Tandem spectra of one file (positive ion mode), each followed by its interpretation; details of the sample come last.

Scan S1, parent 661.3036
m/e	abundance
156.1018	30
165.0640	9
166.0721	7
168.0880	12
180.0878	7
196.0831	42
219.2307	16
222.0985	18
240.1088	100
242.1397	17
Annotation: Fragments with one fitting formula: 168.0880 C6H10N5O+, 166.0721 C6H8N5O+, 156.1018 C8H14NO2+. No formula scored well. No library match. RT = 79 s

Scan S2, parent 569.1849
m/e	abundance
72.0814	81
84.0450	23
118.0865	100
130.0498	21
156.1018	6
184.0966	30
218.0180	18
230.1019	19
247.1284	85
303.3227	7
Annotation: Fragments with one fitting formula: 156.1018 C8H14NO2+, 130.0498 C5H8NO3+, 118.0865 C5H12NO2+, 84.0450 C4H6NO+, 72.0814 C4H10N+. Often a marker: 84.0450 (glutamate or glutamine fragment); isomers are possible. No formula scored well. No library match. RT = 81 s

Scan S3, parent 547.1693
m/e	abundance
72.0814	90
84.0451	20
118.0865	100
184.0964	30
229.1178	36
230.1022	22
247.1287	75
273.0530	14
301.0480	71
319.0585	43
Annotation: Fragments with one fitting formula: 118.0865 C5H12NO2+. No formula scored well. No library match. RT = 83 s

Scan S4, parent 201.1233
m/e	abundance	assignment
55.0549	3
56.0502	23	C3H6N+
72.0813	90	C4H10N+
84.0449	76	C4H6NO+
85.0286	3
110.0969	6	C7H12N+
118.0864	26	C5H12NO2+
138.0913	24	C8H12NO+
156.1019	100	C8H14NO2+
184.0967	54	C9H14NO3+
Annotation: Tentatively 2-(4-aminobut-2-enoylamino)-3-methylbutanoic acid, CC(C)C(NC(=O)C=CCN)C(=O)O (C9H16N2O3, [M+H]+). Likely class: Carboxylic acids and derivatives. RT = 84 s.
Ranked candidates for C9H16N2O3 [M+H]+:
- 2-(4-aminobut-2-enoylamino)-3-methylbutanoic acid, CC(C)C(NC(=O)C=CCN)C(=O)O (0.55)
- CC=C(N)C(=O)NC(C(=O)O)C(C)C (in silico) (0.06)
- not listed (0.39)

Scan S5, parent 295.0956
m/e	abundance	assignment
56.0502	38	C3H6N+
74.0242	94	C2H4NO2+
75.0268	46
84.0448	20	C4H6NO+
102.0554	32	C4H8NO2+
130.0497	19	C5H8NO3+
149.0267	31	C5H9O3S+
166.0532	100	C5H12NO3S+
168.0660	35	C8H10NO3+
231.0973	19	C9H15N2O5+
Annotation: Tentatively gamma-Glutamyl-methionine sulfoxide, C[S+]([O-])CCC(NC(=O)CCC(N)C(=O)O)C(=O)O (C10H18N2O6S, [M+H]+). Likely class: Carboxylic acids and derivatives. RT = 88 s.
Ranked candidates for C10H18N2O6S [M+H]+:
- gamma-Glutamyl-methionine sulfoxide, C[S+]([O-])CCC(NC(=O)CCC(N)C(=O)O)C(=O)O (0.55)
- C[S+]([O-])CCC(NC(=O)C(N)CCC(=O)O)C(=O)O (0.04)
- not listed (0.41)

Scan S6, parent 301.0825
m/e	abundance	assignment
152.0318	91	C5H7NNaO3+
170.0419	14	C5H9NNaO4+
172.0402	100	C5H11NNaO2S+
200.9323	9
217.0282	12	C7H9N2O4S+
217.0550	8
256.0603	24
265.0606	7
283.0726	37	C10H16N2NaO4S+
284.0550	5
Annotation: Tentatively gamma-Glutamylmethionine, CSCCC(NC(=O)CCC(N)C(=O)O)C(=O)O (C10H18N2O5S, [M+Na]+). Likely class: Carboxylic acids and derivatives. RT = 89 s.
Ranked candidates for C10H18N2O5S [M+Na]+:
- gamma-Glutamylmethionine, CSCCC(NC(=O)CCC(N)C(=O)O)C(=O)O (0.62)
- not listed (0.38)

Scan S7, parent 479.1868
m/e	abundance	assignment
84.0449	6	C4H6NO+
96.0448	5	C5H6NO+
98.0606	6	C5H8NO+
126.0551	26	C6H8NO2+
138.0549	100	C7H8NO2+
144.0655	24	C6H10NO3+
168.0653	31	C8H10NO3+
186.0760	24	C8H12NO4+
204.0866	24	C8H14NO5+
218.9374	3
Annotation: Likely (NAG)(NAM)-None, CC(=O)NC1C(OC2C(CO)OC(O)C(NC(C)=O)C2OC(C)C(=O)O)OC(CO)C(O)C1O or a close isomer (C19H32N2O13, [M+H-H2O]+). Likely class: Organooxygen compounds. RT = 90 s.
Ranked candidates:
- (NAG)(NAM)-None, CC(=O)NC1C(OC2C(CO)OC(O)C(NC(C)=O)C2OC(C)C(=O)O)OC(CO)C(O)C1O as [M+H-H2O]+ (0.48)
- (NAG)(anNAM)-None, CC(=O)NC1C(OC2C3COC(O3)C(NC(C)=O)C2OC(C)C(=O)O)OC(CO)C(O)C1O as [M+H]+ (0.07)
- beta-MurNAc-(1->4)-GlcpNAc, CC(=O)NC1C(O)OC(CO)C(OC2OC(CO)C(O)C(OC(C)C(=O)O)C2NC(C)=O)C1O as [M+H-H2O]+ (0.07)
- CC(=O)NC1C(OC(=O)C(C)OC2C(O)C(CO)OC(O)C2NC(C)=O)OC(CO)C(O)C1O as [M+H-H2O]+ (0.03)
- not listed (0.35)

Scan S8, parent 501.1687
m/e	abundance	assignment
66.0977	5
70.0658	7	C4H8N+
126.0556	5	C6H8NO2+
138.0552	8	C7H8NO2+
208.0580	7	C8H11NNaO4+
226.0688	28	C8H13NNaO5+
298.0890	29
303.3236	7
429.1476	56	C16H26N2NaO10+
501.1687	100	precursor
Annotation: Likely (NAG)(anNAM)-None, CC(=O)NC1C(OC2C3COC(O3)C(NC(C)=O)C2OC(C)C(=O)O)OC(CO)C(O)C1O (C19H30N2O12, [M+Na]+). RT = 91 s.
Ranked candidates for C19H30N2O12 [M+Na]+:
- (NAG)(anNAM)-None, CC(=O)NC1C(OC2C3COC(O3)C(NC(C)=O)C2OC(C)C(=O)O)OC(CO)C(O)C1O (0.76)
- not listed (0.24)

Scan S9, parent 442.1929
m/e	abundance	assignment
55.0052	2
70.0657	100	C4H8N+
127.0867	19	C6H11N2O+
155.0817	13	C7H11N2O2+
181.0601	9
187.1077	40	C8H15N2O3+
224.2415	3
224.2632	3
244.1284	10
325.1494	5
Annotation: Likely formula C18H27N5O8 ([M+H]+, ion C18H28N5O8+). RT = 93 s.
Ranked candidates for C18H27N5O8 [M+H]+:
- CC(NC(=O)C1CCCN1C(=O)CNC(=O)C(CO)NC(=O)C1CCC(=O)N1)C(=O)O (in silico) (0.18)
- not listed (0.82)

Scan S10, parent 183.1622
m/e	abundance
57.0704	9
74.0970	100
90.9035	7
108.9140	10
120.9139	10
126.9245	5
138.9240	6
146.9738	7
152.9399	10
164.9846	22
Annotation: Fragments with one fitting formula: 74.0970 C4H12N+. No formula scored well. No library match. RT = 95 s

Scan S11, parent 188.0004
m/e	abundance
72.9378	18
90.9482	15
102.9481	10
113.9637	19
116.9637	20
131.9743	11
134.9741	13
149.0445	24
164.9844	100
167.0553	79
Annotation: Likely inorganic or metal-containing ion. RT = 97 s

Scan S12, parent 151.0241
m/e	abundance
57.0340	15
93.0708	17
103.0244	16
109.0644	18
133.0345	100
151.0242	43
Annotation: Likely inorganic or metal-containing ion. A better scan would help confirm this. RT = 99 s

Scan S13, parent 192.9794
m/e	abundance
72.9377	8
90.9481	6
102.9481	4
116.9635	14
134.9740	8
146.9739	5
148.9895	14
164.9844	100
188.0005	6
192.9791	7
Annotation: Likely inorganic or metal-containing ion. RT = 100 s

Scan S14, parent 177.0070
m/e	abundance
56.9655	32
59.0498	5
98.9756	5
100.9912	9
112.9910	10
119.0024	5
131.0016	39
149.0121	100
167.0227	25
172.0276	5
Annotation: Likely calcium adduct ion: CaC4H9O5+. RT = 101 s

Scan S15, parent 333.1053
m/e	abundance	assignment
152.0318	80	C5H7NNaO3+
158.0577	5	C8H9NNaO+
170.0424	16	C5H9NNaO4+
204.0631	100	C9H11NNaO3+
221.1257	7
288.0841	16	C13H15NNaO5+
297.0848	8
315.0941	31
316.0796	4
333.1041	28	precursor
Annotation: Tentatively Glutamyltyrosine, NC(CCC(=O)NC(Cc1ccc(O)cc1)C(=O)O)C(=O)O or a related isomer (C14H18N2O6, [M+Na]+). Likely class: Carboxylic acids and derivatives. RT = 102 s.
Ranked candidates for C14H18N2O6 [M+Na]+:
- Glutamyltyrosine, NC(CCC(=O)NC(Cc1ccc(O)cc1)C(=O)O)C(=O)O (0.13)
- NC(CCC(=O)OC(=O)C(N)Cc1ccc(O)cc1)C(=O)O (0.06)
- not listed (0.81)

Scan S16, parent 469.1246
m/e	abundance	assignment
99.0554	8	C4H7N2O+
145.0607	15	C5H9N2O3+
153.0657	13	C7H9N2O2+
176.0566	22
196.0286	100
199.0715	21
223.1256	5
237.0551	29
248.0221	6
340.0831	10	C11H14N7O4S+
Annotation: Likely formula C16H20N8O7S ([M+H]+, ion C16H21N8O7S+). Likely class: Carboxylic acids and derivatives. RT = 103 s.
Ranked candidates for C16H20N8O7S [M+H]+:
- NC(CCC(=O)NC(CSc1nc2nccnc2c(=O)n1N)C(=O)NCC(=O)O)C(=O)O (in silico) (0.15)
- Nc1nc2nc(SCC(NC(=O)CCC(N)C(=O)O)C(=O)NCC(=O)O)cnc2c(=O)[nH]1 (in silico) (0.04)
- Nc1nc2ncc(SCC(NC(=O)CCC(N)C(=O)O)C(=O)NCC(=O)O)nc2c(=O)[nH]1 (in silico) (0.03)
- not listed (0.78)

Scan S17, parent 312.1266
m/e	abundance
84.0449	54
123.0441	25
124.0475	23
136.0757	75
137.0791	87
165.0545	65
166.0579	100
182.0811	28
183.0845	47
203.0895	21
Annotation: Likely Glutamyltyrosine, NC(CCC(=O)NC(Cc1ccc(O)cc1)C(=O)O)C(=O)O (C14H18N2O6, [M+H]+). What was isolated is the M+1 isotope of that ion. RT = 103 s

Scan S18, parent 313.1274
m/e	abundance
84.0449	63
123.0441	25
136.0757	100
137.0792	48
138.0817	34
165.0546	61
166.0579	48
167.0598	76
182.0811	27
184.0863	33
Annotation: Precursor loses C5H7NO3 to 184.0863. Fragments with one fitting formula: 136.0757 C8H10NO+, 123.0441 C7H7O2+, 84.0449 C4H6NO+. Often a marker: 136.0757 (tyrosine immonium), 84.0449 (glutamate or glutamine fragment); isomers are possible. No formula scored well. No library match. RT = 103 s

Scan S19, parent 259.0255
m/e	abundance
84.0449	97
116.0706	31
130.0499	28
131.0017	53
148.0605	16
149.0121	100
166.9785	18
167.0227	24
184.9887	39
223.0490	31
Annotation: Likely metal adduct ion. RT = 107 s

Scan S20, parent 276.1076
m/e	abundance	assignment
70.0658	11	C4H8N+
84.0449	14	C4H6NO+
96.0449	6	C5H6NO+
98.0604	11	C5H8NO+
126.0550	20	C6H8NO2+
138.0548	100	C7H8NO2+
144.0659	16	C6H10NO3+
224.2405	6
233.0535	5
246.8606	6
Annotation: Likely N-Acetylmuramic Acid, CC(=O)NC1C(O)OC(CO)C(O)C1OC(C)C(=O)O (C11H19NO8, [M+H-H2O]+). Likely class: Organooxygen compounds. RT = 108 s.
Ranked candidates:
- N-Acetylmuramic Acid, CC(=O)NC1C(O)OC(CO)C(O)C1OC(C)C(=O)O as [M+H-H2O]+ (0.74)
- CC(O)=NC1C2OCC(O2)C(O)C1OC(C)C(=O)O as [M+H]+ (0.13)
- not listed (0.13)

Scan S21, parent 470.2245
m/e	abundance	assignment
70.0657	100	C4H8N+
74.0606	24	C3H8NO+
153.1020	2
155.0817	4	C7H11N2O2+
181.0972	3
187.1077	85	C8H15N2O3+
217.1180	13	C9H17N2O4+
223.0848	3
288.1542	2
335.1706	5	C15H27O8+
Annotation: Likely formula C20H31N5O8 ([M+H]+, ion C20H32N5O8+). Likely class: Polypeptides. RT = 109 s.
Ranked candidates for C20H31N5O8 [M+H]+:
- CC(NC(=O)C1CCCN1C(=O)C(NC(=O)C(C)NC(=O)C1CCC(=O)N1)C(C)O)C(=O)O (in silico) (0.16)
- not listed (0.84)

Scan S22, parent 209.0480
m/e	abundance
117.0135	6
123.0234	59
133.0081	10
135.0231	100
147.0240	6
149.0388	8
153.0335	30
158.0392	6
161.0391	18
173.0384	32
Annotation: Likely calcium adduct ion: CaC9H13O3+. RT = 110 s

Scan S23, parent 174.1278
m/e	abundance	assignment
57.0342	4
68.0036	3
84.9557	3
89.9640	4
118.0652	10	C8H8N+
132.0657	13
132.0808	25	C9H10N+
146.0817	6
159.1037	9	C11H13N+•
174.1278	100	precursor
Annotation: Likely formula C12H15N ([M+H]+, ion C12H16N+). A better scan would help confirm this. RT = 112 s

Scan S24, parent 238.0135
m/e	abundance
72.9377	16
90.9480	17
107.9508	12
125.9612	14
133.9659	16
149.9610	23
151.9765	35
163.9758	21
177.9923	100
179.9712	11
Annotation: Likely inorganic or metal-containing ion. RT = 116 s

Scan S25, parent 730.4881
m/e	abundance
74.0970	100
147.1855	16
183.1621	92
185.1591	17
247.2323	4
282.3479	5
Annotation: Fragments with one fitting formula: 74.0970 C4H12N+. Ranked ion formulas (unconfirmed): C42H68NO9+ (score 0.40, explains 61%). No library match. RT = 118 s

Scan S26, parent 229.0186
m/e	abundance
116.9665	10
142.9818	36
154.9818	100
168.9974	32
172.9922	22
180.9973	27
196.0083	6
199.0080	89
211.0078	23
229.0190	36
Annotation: Precursor loses H2O to 211.0078, CH2O to 199.0080, C2H4O2 to 168.9974. No formula scored well. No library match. RT = 119 s

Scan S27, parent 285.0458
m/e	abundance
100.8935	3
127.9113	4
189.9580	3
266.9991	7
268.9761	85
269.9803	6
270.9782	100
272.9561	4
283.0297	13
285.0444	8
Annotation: Likely inorganic or metal-containing ion. RT = 119 s

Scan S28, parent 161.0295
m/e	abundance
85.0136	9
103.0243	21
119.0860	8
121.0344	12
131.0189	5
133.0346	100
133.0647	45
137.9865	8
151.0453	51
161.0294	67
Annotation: Precursor loses CO to 133.0346. No formula scored well. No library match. RT = 122 s

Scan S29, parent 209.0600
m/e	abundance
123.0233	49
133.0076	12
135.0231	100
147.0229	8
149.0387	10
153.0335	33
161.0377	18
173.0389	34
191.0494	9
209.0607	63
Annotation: Precursor loses 2 H2O to 173.0389, C2H4O2 to 149.0387. Ranked ion formulas (unconfirmed): C14H9O2+ (score 0.88, explains 68%). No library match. RT = 123 s

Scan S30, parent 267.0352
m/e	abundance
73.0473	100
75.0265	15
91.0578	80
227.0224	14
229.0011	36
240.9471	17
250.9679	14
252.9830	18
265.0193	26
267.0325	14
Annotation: Likely siloxane background ion. A better scan would help confirm this. RT = 138 s

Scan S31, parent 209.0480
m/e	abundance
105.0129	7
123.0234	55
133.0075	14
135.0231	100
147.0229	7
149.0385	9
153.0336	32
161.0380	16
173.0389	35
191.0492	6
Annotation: Likely calcium adduct ion: CaC9H13O3+. RT = 139 s

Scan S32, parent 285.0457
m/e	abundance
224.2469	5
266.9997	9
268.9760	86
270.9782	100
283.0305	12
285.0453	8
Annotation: Likely inorganic or metal-containing ion. RT = 140 s

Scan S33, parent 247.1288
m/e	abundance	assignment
59.9305	4
72.0814	100	C4H10N+ valine immonium
84.0450	55	C4H6NO+
118.0866	52	C5H12NO2+ (piece *NC(C(=O)O)C(C)C)
130.0503	19	C5H8NO3+ (piece *C(=O)CCC(N)C(=O)O)
156.1016	5	C8H14NO2+
184.0962	24	C9H14NO3+
219.9886	9
220.0122	7
230.1023	9	C10H16NO5+
Annotation: Likely gamma-glutamylvaline, CC(C)C(NC(=O)CCC(N)C(=O)O)C(=O)O (C10H18N2O5, [M+H]+). Likely class: Carboxylic acids and derivatives. RT = 140 s.
Ranked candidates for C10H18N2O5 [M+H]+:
- gamma-glutamylvaline, CC(C)C(NC(=O)CCC(N)C(=O)O)C(=O)O (0.70)
- 2-amino-5-[[(1S)-1-carboxybutyl]amino]-5-oxopentanoic acid, CCCC(NC(=O)CCC(N)C(=O)O)C(=O)O (0.04)
- not listed (0.26)

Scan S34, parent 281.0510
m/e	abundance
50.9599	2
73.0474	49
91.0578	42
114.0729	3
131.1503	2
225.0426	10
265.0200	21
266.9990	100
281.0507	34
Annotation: Likely siloxane background ion. RT = 140 s

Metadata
Source: Synechococcus elongatus
Acquired on: Q Exactive HF
Preparation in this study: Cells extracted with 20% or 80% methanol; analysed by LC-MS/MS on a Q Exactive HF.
Genotype: wild type
Strain: PCC 7942
Extract: 80% methanol
Title: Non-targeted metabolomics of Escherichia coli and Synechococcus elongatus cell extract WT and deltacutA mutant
